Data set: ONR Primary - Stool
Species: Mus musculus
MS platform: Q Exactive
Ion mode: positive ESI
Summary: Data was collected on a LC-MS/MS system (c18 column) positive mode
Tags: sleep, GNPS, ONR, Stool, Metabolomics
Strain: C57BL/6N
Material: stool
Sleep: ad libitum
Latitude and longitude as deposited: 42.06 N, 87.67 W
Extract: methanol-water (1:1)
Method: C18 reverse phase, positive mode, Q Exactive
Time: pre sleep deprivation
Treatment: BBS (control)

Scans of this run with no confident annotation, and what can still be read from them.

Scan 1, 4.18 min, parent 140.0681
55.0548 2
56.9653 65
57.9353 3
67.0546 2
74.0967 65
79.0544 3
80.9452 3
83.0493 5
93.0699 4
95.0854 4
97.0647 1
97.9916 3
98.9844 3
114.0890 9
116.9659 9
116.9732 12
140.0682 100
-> Best ion formula, uncertain: C5H11NNaO2+. The call may need more than this one scan. Some main peaks are unassigned, so the spectrum may be mixed.

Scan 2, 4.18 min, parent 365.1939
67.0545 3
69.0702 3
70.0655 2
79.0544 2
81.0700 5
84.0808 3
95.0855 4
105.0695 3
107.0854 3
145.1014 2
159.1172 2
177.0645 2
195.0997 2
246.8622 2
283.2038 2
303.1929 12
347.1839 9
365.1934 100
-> Losses from the precursor: H2O to 347.1839. Fragments with one fitting formula: 159.1172 C12H15+, 145.1014 C11H13+, 107.0854 C8H11+, 105.0695 C8H9+, 95.0855 C7H11+, 84.0808 C5H10N+, 81.0700 C6H9+, 79.0544 C6H7+, 70.0655 C4H8N+, 69.0702 C5H9+, 67.0545 C5H7+. Often a marker: 84.0808 (lysine or pipecolate immonium), 70.0655 (proline immonium); isomers are possible.

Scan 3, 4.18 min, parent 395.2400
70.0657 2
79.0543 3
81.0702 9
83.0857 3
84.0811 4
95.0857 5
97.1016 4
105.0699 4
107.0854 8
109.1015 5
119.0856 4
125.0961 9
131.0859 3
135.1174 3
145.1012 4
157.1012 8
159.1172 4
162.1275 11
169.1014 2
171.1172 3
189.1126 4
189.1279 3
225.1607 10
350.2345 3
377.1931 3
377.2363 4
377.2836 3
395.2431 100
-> Fragments with one fitting formula: 171.1172 C13H15+, 169.1014 C13H13+, 162.1275 C11H16N+, 159.1172 C12H15+, 157.1012 C12H13+, 145.1012 C11H13+, 135.1174 C10H15+, 131.0859 C10H11+, 125.0961 C8H13O+, 119.0856 C9H11+, 109.1015 C8H13+, 107.0854 C8H11+, 105.0699 C8H9+, 97.1016 C7H13+, 95.0857 C7H11+, 84.0811 C5H10N+, 83.0857 C6H11+, 81.0702 C6H9+, 79.0543 C6H7+, 70.0657 C4H8N+. Often a marker: 84.0811 (lysine or pipecolate immonium), 70.0657 (proline immonium); isomers are possible.

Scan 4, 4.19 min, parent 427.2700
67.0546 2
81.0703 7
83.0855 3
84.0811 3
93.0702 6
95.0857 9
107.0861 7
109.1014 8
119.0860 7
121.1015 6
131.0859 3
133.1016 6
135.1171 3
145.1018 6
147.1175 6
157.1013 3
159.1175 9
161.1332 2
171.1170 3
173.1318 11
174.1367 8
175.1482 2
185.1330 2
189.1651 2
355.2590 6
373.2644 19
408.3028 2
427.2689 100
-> Fragments with one fitting formula: 173.1318 C13H17+, 171.1170 C13H15+, 161.1332 C12H17+, 159.1175 C12H15+, 157.1013 C12H13+, 147.1175 C11H15+, 145.1018 C11H13+, 135.1171 C10H15+, 133.1016 C10H13+, 131.0859 C10H11+, 121.1015 C9H13+, 119.0860 C9H11+, 109.1014 C8H13+, 107.0861 C8H11+, 95.0857 C7H11+, 93.0702 C7H9+, 84.0811 C5H10N+, 83.0855 C6H11+, 81.0703 C6H9+, 67.0546 C5H7+. Often a marker: 84.0811 (lysine or pipecolate immonium); isomers are possible.

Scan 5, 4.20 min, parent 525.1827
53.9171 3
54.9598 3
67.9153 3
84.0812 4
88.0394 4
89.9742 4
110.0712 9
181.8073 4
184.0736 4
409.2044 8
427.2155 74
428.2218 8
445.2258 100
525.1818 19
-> Losses from the precursor: SO3 to 445.2258. Fragments with one fitting formula: 110.0712 C5H8N3+.

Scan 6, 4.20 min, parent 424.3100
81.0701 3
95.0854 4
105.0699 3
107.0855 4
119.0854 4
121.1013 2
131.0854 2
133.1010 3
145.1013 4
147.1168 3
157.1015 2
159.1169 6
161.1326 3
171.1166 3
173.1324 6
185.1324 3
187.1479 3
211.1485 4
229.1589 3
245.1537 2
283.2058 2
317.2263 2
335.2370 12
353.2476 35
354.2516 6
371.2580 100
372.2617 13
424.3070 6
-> Fragments with one fitting formula: 173.1324 C13H17+, 159.1169 C12H15+.

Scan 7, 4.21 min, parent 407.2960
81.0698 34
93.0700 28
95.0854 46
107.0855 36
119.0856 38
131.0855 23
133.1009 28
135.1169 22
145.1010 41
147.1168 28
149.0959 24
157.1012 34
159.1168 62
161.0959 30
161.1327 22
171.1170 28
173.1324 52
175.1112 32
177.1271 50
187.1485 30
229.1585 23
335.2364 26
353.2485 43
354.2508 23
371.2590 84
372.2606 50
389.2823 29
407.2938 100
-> Best ion formula, uncertain: C24H40NO4+. What was isolated is the M+1 isotope of that ion.

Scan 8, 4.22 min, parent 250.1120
69.0702 12 C5H9+ (loss of C6H7N5S)
81.0701 2
134.0460 4 C5H4N5+ (loss of C6H12S)
165.0229 3
182.0495 100 C6H8N5S+ (loss of C5H8)
183.0521 2
194.0495 16 C7H8N5S+ (loss of C4H8)
250.1120 42 C11H16N5S+ precursor
-> [M+H]+ of C11H15N5S; best candidate, uncertain: N-(3-methylbut-2-enyl)-2-methylsulfanyl-7H-purin-6-amine, CSc1nc(NCC=C(C)C)c2[nH]cnc2n1.
Structure candidates for C11H15N5S [M+H]+, most likely first: N-(3-methylbut-2-enyl)-2-methylsulfanyl-7H-purin-6-amine, CSc1nc(NCC=C(C)C)c2[nH]cnc2n1, p=62%; none of these, p=38%

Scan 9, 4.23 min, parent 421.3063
62.9492 4
66.0969 4
67.0544 6 C5H7+
81.0697 8 C6H9+
84.0810 28 C5H10N+
93.0698 8 C7H9+
95.0855 7 C7H11+
105.0700 5 C8H9+
107.0854 10 C8H11+
119.0855 17 C9H11+
121.1017 7 C9H13+
126.0215 6
137.0589 6 C8H9O2+
145.1016 6 C11H13+
147.1167 4 C11H15+
157.1011 5 C12H13+
171.1169 5 C13H15+
182.1566 5
196.0782 6
225.1643 6 C17H21+ (loss of C7H20N2O4)
233.7357 4
294.2434 8 C18H32NO2+ (loss of C6H9NO2)
360.2905 25 C23H38NO2+ (loss of CH3NO2)
361.4418 5
376.2854 11 C23H38NO3+ (loss of CH3NO)
421.3067 100 C24H41N2O4+ precursor
-> Best ion formula, uncertain: C24H41N2O4+. A better scan would help confirm this.

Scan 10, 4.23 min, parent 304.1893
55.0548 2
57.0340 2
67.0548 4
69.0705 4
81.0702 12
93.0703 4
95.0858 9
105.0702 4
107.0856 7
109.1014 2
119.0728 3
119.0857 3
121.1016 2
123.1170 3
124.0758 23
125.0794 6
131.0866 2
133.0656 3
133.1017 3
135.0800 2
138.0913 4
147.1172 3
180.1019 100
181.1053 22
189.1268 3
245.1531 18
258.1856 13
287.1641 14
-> Losses from the precursor: NH3 to 287.1641. Candidate ion formulas, none certain: C18H26NO3+ 0.70. Assuming C18H26NO3+: assigned ions: 287.1641 C18H23O3+, 258.1856 C17H24NO+, 245.1531 C16H21O2+, 180.1019 C10H14NO2+, 124.0758 C7H10NO+, 107.0856 C8H11+, 95.0858 C7H11+, 81.0702 C6H9+, 67.0548 C5H7+.

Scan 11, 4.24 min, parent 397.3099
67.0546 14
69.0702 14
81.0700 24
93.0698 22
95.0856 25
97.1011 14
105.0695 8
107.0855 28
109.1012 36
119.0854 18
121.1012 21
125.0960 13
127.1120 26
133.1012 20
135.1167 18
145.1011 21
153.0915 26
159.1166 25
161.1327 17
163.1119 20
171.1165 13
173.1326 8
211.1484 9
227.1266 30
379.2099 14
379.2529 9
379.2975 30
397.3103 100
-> Fragments with one fitting formula: 173.1326 C13H17+, 171.1165 C13H15+, 163.1119 C11H15O+, 161.1327 C12H17+, 159.1166 C12H15+, 153.0915 C9H13O2+, 145.1011 C11H13+, 135.1167 C10H15+, 133.1012 C10H13+, 127.1120 C8H15O+, 125.0960 C8H13O+, 121.1012 C9H13+, 119.0854 C9H11+, 109.1012 C8H13+, 107.0855 C8H11+, 105.0695 C8H9+, 97.1011 C7H13+, 95.0856 C7H11+, 93.0698 C7H9+, 81.0700 C6H9+, 69.0702 C5H9+, 67.0546 C5H7+.

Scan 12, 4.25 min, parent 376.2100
67.0546 18 C5H7+
69.0703 5 C5H9+
70.0655 5 C4H8N+
79.0546 7 C6H7+
81.0700 14 C6H9+
84.0809 5 C5H10N+
93.0700 18 C7H9+
95.0854 16 C7H11+
99.0805 7 C6H11O+
105.0699 14 C8H9+
107.0858 8 C8H11+
109.1014 7 C8H13+
119.0730 6
119.0852 5 C9H11+
131.0853 7 C10H11+
133.1016 5 C10H13+
134.0601 27 C8H8NO+
135.1160 5 C10H15+
159.0807 5 C11H11O+
159.1173 14 C12H15+
172.0752 6 C11H10NO+
216.1021 14 C13H14NO2+ (loss of C8H16O3)
267.1738 5 C19H23O+ (loss of C2H7NO4)
295.1693 13 C20H23O2+ (loss of CH7NO3)
312.1956 100 C20H26NO2+ (loss of CH2O2 + H2O)
313.1754 39
330.2063 45 C20H28NO3+ (loss of CH2O2)
331.2091 5
-> Best ion formula, uncertain: C21H30NO5+.

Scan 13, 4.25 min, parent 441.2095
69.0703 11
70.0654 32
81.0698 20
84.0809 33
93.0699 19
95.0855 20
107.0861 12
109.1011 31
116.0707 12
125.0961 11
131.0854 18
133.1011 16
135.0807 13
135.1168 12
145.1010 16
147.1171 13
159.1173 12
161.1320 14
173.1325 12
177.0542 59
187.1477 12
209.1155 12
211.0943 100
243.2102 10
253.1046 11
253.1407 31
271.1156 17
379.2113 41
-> Fragments with one fitting formula: 173.1325 C13H17+, 161.1320 C12H17+, 159.1173 C12H15+, 147.1171 C11H15+, 145.1010 C11H13+, 135.1168 C10H15+, 135.0807 C9H11O+, 133.1011 C10H13+, 131.0854 C10H11+, 125.0961 C8H13O+, 116.0707 C5H10NO2+, 109.1011 C8H13+, 107.0861 C8H11+, 95.0855 C7H11+, 93.0699 C7H9+, 84.0809 C5H10N+, 81.0698 C6H9+, 70.0654 C4H8N+, 69.0703 C5H9+. Often a marker: 84.0809 (lysine or pipecolate immonium), 70.0654 (proline immonium); isomers are possible.

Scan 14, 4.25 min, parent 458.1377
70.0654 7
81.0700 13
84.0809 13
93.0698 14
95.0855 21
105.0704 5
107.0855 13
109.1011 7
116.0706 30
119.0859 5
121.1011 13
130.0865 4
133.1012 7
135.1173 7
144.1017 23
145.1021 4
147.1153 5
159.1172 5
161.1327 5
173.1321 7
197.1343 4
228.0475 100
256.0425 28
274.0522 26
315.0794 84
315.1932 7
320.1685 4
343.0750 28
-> Candidate ion formulas, none certain: C22H24N3O6S+ 0.69. The first would be C22H23N3O6S as [M+H]+. Assuming C22H24N3O6S+: fragment formulas: 343.0750 C17H15N2O4S+, 315.0794 C16H15N2O3S+, 274.0522 C14H12NO3S+, 256.0425 C14H10NO2S+, 228.0475 C13H10NOS+, 173.1321 C13H17+, 161.1327 C12H17+, 159.1172 C12H15+, 144.1017 C7H14NO2+, 135.1173 C10H15+, 133.1012 C10H13+, 121.1011 C9H13+, 119.0859 C9H11+, 116.0706 C5H10NO2+, 109.1011 C8H13+, 107.0855 C8H11+, 105.0704 C8H9+, 95.0855 C7H11+, 93.0698 C7H9+, 84.0809 C5H10N+, 81.0700 C6H9+, 70.0654 C4H8N+.

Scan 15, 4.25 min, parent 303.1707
67.0546 2
81.0700 7 C6H9+
93.0699 4 C7H9+
95.0854 5 C7H11+
109.1011 3
119.0855 3
124.0758 22 C7H10NO+ (loss of C10H13NO2)
137.0234 2
138.0919 4 C8H12NO+ (loss of C9H11NO2)
147.1166 3
180.1019 100 C10H14NO2+ (loss of C7H9NO)
181.1038 5
245.1528 4 C16H21O2+ (loss of CH2N2O)
285.1855 3
-> Best ion formula, uncertain: C17H23N2O3+.

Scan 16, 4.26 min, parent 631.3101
50.0541 3
52.9908 3
125.9992 3
132.0420 7 C6H7NNaO+
147.0429 4
167.9434 4
202.0835 30 C10H13NNaO2+
204.0625 8
205.0702 4
325.1519 21
326.1600 4
329.1470 100
513.5920 4
605.8891 5
-> Best ion formula, uncertain: C33H44N4NaO7+.
Structure candidates for C33H44N4O7 [M+Na]+, most likely first: CCC1=C(C)C(Cc2[nH]c(Cc3[nH]c(CC4NC(=O)C(C)=C4CCO)c(C)c3CCC(=O)O)c(CCC(=O)O)c2C)NC1=O, p=25%; none of these, p=75%

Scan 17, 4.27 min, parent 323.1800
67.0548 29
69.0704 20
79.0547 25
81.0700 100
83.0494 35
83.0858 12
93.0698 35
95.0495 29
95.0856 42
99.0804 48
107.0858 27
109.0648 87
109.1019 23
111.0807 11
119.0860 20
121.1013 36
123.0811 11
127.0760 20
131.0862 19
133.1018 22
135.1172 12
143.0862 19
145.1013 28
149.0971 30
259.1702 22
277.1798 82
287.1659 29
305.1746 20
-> Fragments with one fitting formula: 145.1013 C11H13+, 143.0862 C11H11+, 135.1172 C10H15+, 133.1018 C10H13+, 131.0862 C10H11+, 127.0760 C7H11O2+, 123.0811 C8H11O+, 121.1013 C9H13+, 119.0860 C9H11+, 111.0807 C7H11O+, 109.1019 C8H13+, 109.0648 C7H9O+, 107.0858 C8H11+, 99.0804 C6H11O+, 95.0856 C7H11+, 95.0495 C6H7O+, 93.0698 C7H9+, 83.0858 C6H11+, 83.0494 C5H7O+, 81.0700 C6H9+, 79.0547 C6H7+, 69.0704 C5H9+, 67.0548 C5H7+.

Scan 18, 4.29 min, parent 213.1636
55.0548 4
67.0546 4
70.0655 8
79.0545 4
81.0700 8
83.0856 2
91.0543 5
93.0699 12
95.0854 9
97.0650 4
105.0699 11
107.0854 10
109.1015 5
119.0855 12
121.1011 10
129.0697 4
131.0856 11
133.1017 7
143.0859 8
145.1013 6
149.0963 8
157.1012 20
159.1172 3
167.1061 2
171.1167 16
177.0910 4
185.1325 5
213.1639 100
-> Possibly a dimer of the ion at 107.0854. Losses from the precursor: C2H4 to 185.1325, C3H6 to 171.1167, C4H8 to 157.1012, C5H8 to 145.1013. Fragments with one fitting formula: 171.1167 C13H15+, 159.1172 C12H15+, 157.1012 C12H13+, 145.1013 C11H13+, 143.0859 C11H11+, 133.1017 C10H13+, 131.0856 C10H11+, 129.0697 C10H9+, 121.1011 C9H13+, 119.0855 C9H11+, 109.1015 C8H13+, 107.0854 C8H11+, 105.0699 C8H9+, 95.0854 C7H11+, 93.0699 C7H9+, 91.0543 C7H7+, 83.0856 C6H11+, 81.0700 C6H9+, 79.0545 C6H7+, 67.0546 C5H7+, 55.0548 C4H7+. Often a marker: 91.0543 (benzyl or tropylium); isomers are possible.

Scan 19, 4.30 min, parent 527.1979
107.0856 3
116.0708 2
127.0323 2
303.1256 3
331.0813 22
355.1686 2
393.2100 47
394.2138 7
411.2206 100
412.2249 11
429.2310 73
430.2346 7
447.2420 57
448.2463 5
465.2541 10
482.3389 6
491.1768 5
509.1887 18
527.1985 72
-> Losses from the precursor: H2O to 509.1887, SO3 to 447.2420.
